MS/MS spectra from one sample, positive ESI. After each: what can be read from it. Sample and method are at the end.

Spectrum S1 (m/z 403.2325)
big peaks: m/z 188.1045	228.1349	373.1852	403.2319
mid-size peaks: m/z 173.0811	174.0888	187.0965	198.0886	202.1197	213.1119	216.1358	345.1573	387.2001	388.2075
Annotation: Possibly a dimer of the ion at 202.1197. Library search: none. Formula candidates: C20H35O8+ (83% of fragment height). Top candidate: [M+H]+ of C20H34O8. If C20H35O8+: fragments: 387.2001 C19H31O8+, 373.1852 C18H29O8+, 213.1119 C11H17O4+, 187.0965 C9H15O4+, 173.0811 C8H13O4+. Elutes at 8.0 min.

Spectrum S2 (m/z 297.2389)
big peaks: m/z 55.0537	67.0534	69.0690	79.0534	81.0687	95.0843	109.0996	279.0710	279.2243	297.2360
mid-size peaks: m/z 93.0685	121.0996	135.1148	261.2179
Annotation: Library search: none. No confident formula. Mass differences fit 2 H2O to 261.2179. Fragments with one fitting formula: 55.0537 C4H7+. Elutes at 7.8 min.

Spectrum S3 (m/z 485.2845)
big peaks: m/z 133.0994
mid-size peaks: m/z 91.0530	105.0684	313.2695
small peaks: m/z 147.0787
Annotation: Best ion formula, uncertain: C22H42N2NaO8+. This ion alone may not settle the call. Confidence 0.80. Elutes at 8.0 min.
Fragment ions: 147.0787: C8H12NaO+

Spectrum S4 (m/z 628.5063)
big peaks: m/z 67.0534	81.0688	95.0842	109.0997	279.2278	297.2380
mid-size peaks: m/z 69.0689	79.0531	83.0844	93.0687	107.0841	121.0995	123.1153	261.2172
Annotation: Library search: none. No confident formula. Elutes at 8.0 min.

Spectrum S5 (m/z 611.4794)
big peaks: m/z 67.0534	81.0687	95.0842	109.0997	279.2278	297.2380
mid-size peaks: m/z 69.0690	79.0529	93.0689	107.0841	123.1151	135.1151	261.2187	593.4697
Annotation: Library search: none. No confident formula. Mass differences fit H2O to 593.4697. Elutes at 8.0 min.

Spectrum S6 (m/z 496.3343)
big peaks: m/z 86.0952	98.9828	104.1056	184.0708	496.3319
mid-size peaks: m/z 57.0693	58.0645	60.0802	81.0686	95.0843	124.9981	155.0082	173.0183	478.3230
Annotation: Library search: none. No confident formula. Fragments with one fitting formula: 60.0802 C3H10N+, 58.0645 C3H8N+, 57.0693 C4H9+. Elutes at 7.9 min.

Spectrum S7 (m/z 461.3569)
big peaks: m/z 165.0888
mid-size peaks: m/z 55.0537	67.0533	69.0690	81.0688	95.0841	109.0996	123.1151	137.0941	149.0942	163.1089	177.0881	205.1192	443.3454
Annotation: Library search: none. No confident formula. Mass differences fit H2O to 443.3454. Fragments with one fitting formula: 55.0537 C4H7+. Elutes at 7.9 min.

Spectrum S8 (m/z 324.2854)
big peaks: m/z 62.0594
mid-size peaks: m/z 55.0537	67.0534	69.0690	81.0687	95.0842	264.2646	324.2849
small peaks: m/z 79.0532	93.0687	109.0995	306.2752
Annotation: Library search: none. No confident formula. Mass differences fit C2H4O2 to 264.2646. Fragments with one fitting formula: 62.0594 C2H8NO+, 55.0537 C4H7+. Elutes at 7.8 min.

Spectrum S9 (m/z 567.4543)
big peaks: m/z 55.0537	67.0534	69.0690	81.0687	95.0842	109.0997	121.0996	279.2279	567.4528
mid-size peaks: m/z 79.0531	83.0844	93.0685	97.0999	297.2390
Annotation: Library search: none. No confident formula. Fragments with one fitting formula: 55.0537 C4H7+. Elutes at 7.7 min.

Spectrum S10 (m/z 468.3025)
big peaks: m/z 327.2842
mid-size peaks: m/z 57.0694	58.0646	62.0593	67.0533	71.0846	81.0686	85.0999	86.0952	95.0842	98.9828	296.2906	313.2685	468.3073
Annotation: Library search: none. No confident formula. Mass differences fit C2H8NO4P to 327.2842. Fragments with one fitting formula: 62.0593 C2H8NO+, 58.0646 C3H8N+, 57.0694 C4H9+. Elutes at 7.7 min.

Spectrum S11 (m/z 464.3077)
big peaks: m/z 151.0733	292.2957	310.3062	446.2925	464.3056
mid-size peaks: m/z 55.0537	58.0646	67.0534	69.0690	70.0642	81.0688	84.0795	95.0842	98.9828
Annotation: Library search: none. No confident formula. Fragments with one fitting formula: 58.0646 C3H8N+, 55.0537 C4H7+. Elutes at 7.7 min.

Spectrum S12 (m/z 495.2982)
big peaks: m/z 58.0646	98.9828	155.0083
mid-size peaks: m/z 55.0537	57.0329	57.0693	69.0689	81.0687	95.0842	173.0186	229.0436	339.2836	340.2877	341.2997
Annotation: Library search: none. No confident formula. Fragments with one fitting formula: 58.0646 C3H8N+, 57.0693 C4H9+, 57.0329 C3H5O+, 55.0537 C4H7+. Elutes at 7.8 min.

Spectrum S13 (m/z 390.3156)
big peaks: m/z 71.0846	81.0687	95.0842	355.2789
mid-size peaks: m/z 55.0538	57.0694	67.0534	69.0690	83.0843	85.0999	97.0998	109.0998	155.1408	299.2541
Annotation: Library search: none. No confident formula. Mass differences fit H2O + NH3 to 355.2789. Fragments with one fitting formula: 57.0694 C4H9+, 55.0538 C4H7+. Elutes at 7.7 min.

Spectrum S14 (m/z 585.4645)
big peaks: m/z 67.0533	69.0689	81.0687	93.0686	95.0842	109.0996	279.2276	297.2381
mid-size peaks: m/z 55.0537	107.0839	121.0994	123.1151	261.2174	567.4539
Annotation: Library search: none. No confident formula. Mass differences fit H2O to 567.4539. Fragments with one fitting formula: 55.0537 C4H7+. Elutes at 7.7 min.

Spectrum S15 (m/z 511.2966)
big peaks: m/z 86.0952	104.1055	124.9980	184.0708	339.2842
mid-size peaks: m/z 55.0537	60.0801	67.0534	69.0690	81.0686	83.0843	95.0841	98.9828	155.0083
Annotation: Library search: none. No confident formula. Fragments with one fitting formula: 60.0801 C3H10N+, 55.0537 C4H7+. Elutes at 7.8 min.

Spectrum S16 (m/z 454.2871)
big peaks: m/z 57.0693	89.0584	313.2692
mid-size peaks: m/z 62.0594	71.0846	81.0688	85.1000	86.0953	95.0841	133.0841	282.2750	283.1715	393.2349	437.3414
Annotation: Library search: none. No confident formula. Fragments with one fitting formula: 62.0594 C2H8NO+, 57.0693 C4H9+. Elutes at 7.8 min.

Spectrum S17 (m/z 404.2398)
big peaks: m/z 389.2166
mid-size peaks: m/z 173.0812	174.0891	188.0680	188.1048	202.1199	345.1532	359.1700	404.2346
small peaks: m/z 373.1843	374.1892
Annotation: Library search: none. Formula candidates: C18H34N3O7+ (79% of fragment height). Elutes at 7.9 min.

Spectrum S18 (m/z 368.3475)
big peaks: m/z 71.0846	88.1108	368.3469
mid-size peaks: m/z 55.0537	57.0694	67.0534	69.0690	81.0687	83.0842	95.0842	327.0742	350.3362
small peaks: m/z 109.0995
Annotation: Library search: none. No confident formula. Mass differences fit H2O to 350.3362. Fragments with one fitting formula: 57.0694 C4H9+, 55.0537 C4H7+. Elutes at 7.8 min.

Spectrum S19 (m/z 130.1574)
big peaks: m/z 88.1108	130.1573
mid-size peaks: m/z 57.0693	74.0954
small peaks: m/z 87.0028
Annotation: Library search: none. No confident formula. Mass differences fit C3H6 to 88.1108, C4H8 to 74.0954. Fragments with one fitting formula: 57.0693 C4H9+. Elutes at 7.7 min.

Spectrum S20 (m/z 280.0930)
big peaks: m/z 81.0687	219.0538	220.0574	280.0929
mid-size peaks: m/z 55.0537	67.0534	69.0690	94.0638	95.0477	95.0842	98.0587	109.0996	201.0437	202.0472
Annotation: Best ion formula, uncertain: C8H20NNaO6P+. The call may need more than this one scan. Elutes at 7.9 min.

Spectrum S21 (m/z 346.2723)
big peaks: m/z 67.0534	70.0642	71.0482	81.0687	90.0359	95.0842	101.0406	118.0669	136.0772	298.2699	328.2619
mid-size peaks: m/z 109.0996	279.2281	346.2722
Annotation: Ion formula C20H37NNaO2+; adduct and structure open. This ion alone may not settle the call. Elutes at 7.9 min.

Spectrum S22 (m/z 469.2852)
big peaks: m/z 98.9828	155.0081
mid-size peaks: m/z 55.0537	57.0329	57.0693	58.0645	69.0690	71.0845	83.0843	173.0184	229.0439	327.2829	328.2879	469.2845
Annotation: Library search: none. No confident formula. Fragments with one fitting formula: 58.0645 C3H8N+, 57.0693 C4H9+, 57.0329 C3H5O+, 55.0537 C4H7+. Elutes at 7.7 min.

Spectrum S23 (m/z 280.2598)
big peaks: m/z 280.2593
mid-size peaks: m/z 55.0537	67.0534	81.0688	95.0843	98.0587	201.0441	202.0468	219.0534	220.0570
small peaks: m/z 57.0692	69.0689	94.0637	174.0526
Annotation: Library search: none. No confident formula. Fragments with one fitting formula: 57.0692 C4H9+, 55.0537 C4H7+. Elutes at 8.0 min.

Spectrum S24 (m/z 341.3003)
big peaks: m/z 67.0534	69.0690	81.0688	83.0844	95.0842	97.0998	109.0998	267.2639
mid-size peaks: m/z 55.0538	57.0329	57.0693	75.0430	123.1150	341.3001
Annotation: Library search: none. No confident formula. Fragments with one fitting formula: 57.0693 C4H9+, 57.0329 C3H5O+, 55.0538 C4H7+. Elutes at 8.0 min.

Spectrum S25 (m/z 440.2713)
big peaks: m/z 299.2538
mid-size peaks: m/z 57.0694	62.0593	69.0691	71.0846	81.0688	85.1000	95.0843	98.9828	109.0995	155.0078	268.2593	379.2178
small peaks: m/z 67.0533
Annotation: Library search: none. No confident formula. Fragments with one fitting formula: 62.0593 C2H8NO+, 57.0694 C4H9+. Elutes at 8.0 min.

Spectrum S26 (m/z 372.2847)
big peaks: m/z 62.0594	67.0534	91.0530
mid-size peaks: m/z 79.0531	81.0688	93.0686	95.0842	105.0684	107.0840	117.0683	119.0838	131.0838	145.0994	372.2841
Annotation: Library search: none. No confident formula. Fragments with one fitting formula: 62.0594 C2H8NO+. Elutes at 7.9 min.

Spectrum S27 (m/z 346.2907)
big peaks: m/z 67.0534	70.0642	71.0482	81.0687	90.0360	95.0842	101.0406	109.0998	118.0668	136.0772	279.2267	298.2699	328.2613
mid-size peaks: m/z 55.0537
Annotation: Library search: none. No confident formula. Fragments with one fitting formula: 55.0537 C4H7+. Elutes at 7.9 min.

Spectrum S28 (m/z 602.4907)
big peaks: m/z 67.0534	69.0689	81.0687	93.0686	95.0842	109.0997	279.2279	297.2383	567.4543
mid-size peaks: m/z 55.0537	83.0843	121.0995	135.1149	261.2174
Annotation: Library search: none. No confident formula. Mass differences fit H2O + NH3 to 567.4543. Fragments with one fitting formula: 55.0537 C4H7+. Elutes at 7.7 min.

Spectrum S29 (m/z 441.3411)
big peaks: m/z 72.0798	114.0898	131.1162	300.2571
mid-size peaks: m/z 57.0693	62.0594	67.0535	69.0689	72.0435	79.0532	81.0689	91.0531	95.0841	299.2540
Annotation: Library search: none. No confident formula. Fragments with one fitting formula: 62.0594 C2H8NO+, 57.0693 C4H9+. Elutes at 7.8 min.

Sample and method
Species: Mus musculus
Instrument: Q Exactive
Study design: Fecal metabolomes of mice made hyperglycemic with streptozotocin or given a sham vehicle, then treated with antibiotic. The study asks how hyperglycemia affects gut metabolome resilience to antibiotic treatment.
Strain: C57BL/6J
Method: Q Exactive
Material: feces
Study: Hyperglycemic Gut Antibiotic Resilience
MassIVE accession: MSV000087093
